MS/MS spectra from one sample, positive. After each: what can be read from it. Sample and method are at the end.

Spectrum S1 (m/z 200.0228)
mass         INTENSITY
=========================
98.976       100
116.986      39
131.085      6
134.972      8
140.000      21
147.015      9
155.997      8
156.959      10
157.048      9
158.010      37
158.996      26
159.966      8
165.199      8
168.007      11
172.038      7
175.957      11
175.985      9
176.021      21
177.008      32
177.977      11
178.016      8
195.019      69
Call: Probably not a sample metabolite as such: calcium adduct ion, CaC6H10NO4+. (p = 0.97). It comes off at 4.0 min.

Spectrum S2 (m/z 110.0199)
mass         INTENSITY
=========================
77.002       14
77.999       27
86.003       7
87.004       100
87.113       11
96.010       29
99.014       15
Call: Probably not a sample metabolite as such: magnesium adduct ion, MgC2H7O2Na+. This scan alone may not settle the call. (p = 0.80). It comes off at 3.8 min.

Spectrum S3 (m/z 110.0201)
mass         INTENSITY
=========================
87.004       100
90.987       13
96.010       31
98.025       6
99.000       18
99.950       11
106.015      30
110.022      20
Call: Probably not a sample metabolite as such: magnesium adduct ion, MgC2H4N3O+. This scan alone may not settle the call. (p = 0.90). It comes off at 3.8 min.

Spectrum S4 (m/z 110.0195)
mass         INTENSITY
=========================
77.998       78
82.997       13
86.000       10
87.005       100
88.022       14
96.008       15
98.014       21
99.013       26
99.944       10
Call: Probably not a sample metabolite as such: magnesium adduct ion, MgC2H7O2Na+. This scan alone may not settle the call. (p = 0.80). It comes off at 3.8 min.

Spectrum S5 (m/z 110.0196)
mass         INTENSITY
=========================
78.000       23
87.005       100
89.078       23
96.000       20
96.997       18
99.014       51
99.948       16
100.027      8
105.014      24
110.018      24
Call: Probably not a sample metabolite as such: magnesium adduct ion, MgC2H7O2Na+. This scan alone may not settle the call. (p = 0.80). It comes off at 3.9 min.

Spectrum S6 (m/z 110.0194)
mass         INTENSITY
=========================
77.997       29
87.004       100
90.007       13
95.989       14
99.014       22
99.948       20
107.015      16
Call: Probably not a sample metabolite as such: magnesium adduct ion, MgC2H7O2Na+. This scan alone may not settle the call. (p = 0.79). It comes off at 4.0 min.

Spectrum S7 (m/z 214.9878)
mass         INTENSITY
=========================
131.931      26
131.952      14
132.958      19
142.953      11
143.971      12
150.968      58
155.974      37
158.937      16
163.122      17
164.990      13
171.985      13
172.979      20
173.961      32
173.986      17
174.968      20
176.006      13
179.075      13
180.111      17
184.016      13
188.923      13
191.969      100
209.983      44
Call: Reads as inorganic or metal-containing ion. (p = 0.80). It comes off at 3.7 min.

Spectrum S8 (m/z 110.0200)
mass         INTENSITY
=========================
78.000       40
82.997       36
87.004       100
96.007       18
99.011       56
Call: Probably not a sample metabolite as such: magnesium adduct ion, MgC2H4N3O+. This scan alone may not settle the call. (p = 0.90). It comes off at 3.7 min.

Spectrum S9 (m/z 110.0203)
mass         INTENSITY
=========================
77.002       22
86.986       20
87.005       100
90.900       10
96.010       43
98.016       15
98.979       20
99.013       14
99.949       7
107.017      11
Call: Probably not a sample metabolite as such: magnesium adduct ion, MgC2H4N3O+. This scan alone may not settle the call. (p = 0.89). It comes off at 3.8 min.

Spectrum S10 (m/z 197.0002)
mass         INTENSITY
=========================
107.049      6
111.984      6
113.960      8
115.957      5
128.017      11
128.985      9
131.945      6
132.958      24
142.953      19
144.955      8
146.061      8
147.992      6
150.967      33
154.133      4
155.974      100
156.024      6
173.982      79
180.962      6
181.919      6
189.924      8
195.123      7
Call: Reads as inorganic or metal-containing ion. (p = 0.80). It comes off at 4.0 min.

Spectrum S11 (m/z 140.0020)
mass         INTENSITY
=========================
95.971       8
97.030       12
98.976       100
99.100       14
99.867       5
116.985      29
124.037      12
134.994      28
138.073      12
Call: Tentative composition C2H6NO4S+. This scan alone may not settle the call. Some main peaks are unassigned, so the spectrum may be mixed. It comes off at 3.8 min.

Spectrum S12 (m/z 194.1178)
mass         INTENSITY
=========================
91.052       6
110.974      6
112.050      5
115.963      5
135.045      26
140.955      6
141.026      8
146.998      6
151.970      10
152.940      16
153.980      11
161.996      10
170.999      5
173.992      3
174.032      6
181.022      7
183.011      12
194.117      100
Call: Tentative composition C11H16NO2+. It comes off at 3.8 min.

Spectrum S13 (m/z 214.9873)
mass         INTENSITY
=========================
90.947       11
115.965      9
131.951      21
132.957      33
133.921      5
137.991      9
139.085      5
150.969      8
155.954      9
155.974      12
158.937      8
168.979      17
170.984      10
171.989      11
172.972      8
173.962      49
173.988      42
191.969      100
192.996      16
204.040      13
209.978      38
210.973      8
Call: Reads as inorganic or metal-containing ion. (p = 0.80). It comes off at 3.9 min.

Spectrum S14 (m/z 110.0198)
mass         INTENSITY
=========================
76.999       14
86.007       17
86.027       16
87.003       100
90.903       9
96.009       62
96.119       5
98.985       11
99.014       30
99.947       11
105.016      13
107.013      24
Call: Probably not a sample metabolite as such: magnesium adduct ion, MgC2H7O2Na+. This scan alone may not settle the call. (p = 0.80). It comes off at 3.9 min.

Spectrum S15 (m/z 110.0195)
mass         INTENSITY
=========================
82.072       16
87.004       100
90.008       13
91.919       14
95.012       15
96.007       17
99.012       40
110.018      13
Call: Probably not a sample metabolite as such: magnesium adduct ion, MgC2H7O2Na+. (p = 0.81). It comes off at 3.8 min.

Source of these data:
MS platform: maXis
Run type: pooled QC
Study: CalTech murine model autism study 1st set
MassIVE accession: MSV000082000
